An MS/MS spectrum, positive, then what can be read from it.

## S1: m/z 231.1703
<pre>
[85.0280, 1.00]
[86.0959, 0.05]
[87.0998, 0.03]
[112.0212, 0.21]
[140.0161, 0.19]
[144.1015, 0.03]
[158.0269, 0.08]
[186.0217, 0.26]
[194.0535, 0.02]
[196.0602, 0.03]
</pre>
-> Best ion formula, uncertain: C11H23N2O3+. This spectrum alone may not be enough to confirm it. Retention time: 2.1 min.
Possible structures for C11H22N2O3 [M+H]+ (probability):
- H-Ile-Val-OH, CCC(C)C(N)C(=O)NC(C(=O)O)C(C)C: 0.08
- Leucylvaline, CC(C)CC(N)C(=O)NC(C(=O)O)C(C)C: 0.04
- other: 0.88

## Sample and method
Organism or sample type: Sorghum bicolor
Instrument: Orbitrap Fusion
Study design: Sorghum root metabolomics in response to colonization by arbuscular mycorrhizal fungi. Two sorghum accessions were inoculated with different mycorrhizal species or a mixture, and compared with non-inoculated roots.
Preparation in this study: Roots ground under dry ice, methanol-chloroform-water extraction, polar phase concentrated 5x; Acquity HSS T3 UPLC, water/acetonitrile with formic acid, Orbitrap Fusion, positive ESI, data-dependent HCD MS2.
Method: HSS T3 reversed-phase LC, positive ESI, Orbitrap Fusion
Strain: accession PI56
Material: root
Data set: Sorghum Root Metabolomics
